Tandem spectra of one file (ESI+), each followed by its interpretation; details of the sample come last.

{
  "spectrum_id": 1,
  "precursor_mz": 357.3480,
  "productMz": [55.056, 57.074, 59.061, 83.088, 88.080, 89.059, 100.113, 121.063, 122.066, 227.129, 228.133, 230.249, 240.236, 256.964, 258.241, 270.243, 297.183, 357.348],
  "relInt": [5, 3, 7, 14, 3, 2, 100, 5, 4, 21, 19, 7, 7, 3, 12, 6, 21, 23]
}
By mass alone: 100.113 C6H14N+, 59.061 C2H7N2+. Formula candidates: C21H45N2O2+ (score 0.18, explains 35%). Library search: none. RT 83 s.

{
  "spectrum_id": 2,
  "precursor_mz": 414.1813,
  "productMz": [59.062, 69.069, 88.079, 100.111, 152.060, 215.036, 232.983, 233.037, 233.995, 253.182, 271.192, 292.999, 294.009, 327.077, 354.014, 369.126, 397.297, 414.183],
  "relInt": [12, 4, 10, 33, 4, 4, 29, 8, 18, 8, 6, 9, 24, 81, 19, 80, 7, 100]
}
By mass alone: 100.111 C6H14N+, 69.069 C5H9+. No formula scored well. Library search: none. RT 86 s.

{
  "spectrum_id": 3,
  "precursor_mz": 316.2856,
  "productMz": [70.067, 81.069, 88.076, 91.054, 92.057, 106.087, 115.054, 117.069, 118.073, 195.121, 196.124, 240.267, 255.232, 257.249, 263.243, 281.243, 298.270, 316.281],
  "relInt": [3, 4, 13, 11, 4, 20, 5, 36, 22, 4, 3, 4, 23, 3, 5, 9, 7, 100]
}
By mass alone: 115.054 C9H7+, 106.087 C4H12NO2+, 91.054 C7H7+, 88.076 C4H10NO+. Often a marker: 91.054 (benzyl or tropylium); isomers are possible. No formula scored well. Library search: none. RT 91 s.

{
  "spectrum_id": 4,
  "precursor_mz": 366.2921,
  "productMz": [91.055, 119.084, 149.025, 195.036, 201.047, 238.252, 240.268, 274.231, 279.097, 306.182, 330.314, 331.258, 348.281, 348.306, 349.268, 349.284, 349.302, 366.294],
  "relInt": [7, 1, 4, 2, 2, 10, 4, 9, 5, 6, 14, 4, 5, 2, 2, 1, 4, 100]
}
Tentative composition C23H41ClN+. Estimated probability 0.62. RT 92 s.
Fragment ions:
- 91.055: C7H7+
- 238.252: C16H32N+
- 240.268: C16H34N+
- 274.231: C16H33ClN+ (loss of C7H8)
- 330.314: C23H40N+ (loss of HCl)
- 349.268: C23H38Cl+ (loss of NH3)
- 366.294: C23H41ClN+ precursor

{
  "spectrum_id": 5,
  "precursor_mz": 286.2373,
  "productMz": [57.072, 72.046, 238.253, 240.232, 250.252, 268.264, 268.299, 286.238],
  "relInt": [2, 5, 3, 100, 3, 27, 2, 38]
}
Likely formula C16H31NO3 ([M+H]+, ion C16H32NO3+). Estimated probability 0.87. RT 94 s.
Chance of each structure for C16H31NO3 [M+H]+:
- CCCCCCCCCCCN1CC(O)CC1C(=O)O: 41%
- 5-oxo-5-(undecylamino)pentanoic acid, CCCCCCCCCCCNC(=O)CCCC(=O)O: 5%
- 14-(dimethylamino)-14-oxotetradecanoic acid, CN(C)C(=O)CCCCCCCCCCCCC(=O)O: 5%
- not listed: 49%
Fragment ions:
- 240.232: C15H30NO+ (loss of CH2O2)
- 286.238: C16H32NO3+ precursor

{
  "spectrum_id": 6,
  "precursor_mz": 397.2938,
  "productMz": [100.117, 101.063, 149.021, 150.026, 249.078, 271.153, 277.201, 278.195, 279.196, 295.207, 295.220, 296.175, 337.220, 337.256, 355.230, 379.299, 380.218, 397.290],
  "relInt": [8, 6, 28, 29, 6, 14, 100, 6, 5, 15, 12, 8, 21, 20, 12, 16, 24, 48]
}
Tentative composition C23H41O5+. A better scan would help confirm this. RT 97 s.

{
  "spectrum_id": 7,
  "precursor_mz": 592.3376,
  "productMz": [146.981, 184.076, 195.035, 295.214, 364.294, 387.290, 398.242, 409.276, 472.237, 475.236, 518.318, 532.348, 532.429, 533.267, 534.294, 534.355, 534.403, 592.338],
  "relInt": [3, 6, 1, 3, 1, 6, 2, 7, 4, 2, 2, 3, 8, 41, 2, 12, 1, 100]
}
Probably LPC 22:5, C30H52NO7P, as [M+Na]+. Estimated probability 0.73. RT 100 s.
Fragment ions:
- 146.981: C2H5NaO4P+
- 184.076: C12H10NO+
- 409.276: C27H37O3+
- 533.267: C27H43NaO7P+ (loss of C3H9N)
- 592.338: C30H52NNaO7P+ precursor

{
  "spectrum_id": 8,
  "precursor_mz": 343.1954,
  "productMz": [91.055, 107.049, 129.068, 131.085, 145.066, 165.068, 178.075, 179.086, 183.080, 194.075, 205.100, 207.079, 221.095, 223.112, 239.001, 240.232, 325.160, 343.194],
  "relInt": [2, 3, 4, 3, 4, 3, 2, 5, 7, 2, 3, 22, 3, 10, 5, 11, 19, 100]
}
By mass alone: 91.055 C7H7+. No formula scored well. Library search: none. RT 115 s.

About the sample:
Organism: Homo sapiens
Sample metadata: material: cultured liver cells; strain: HepG2; method: positive mode QTOF
Project: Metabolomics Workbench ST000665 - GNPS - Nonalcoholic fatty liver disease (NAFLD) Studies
Tags: Metabolomics Workbench, ST000665, MS analysis
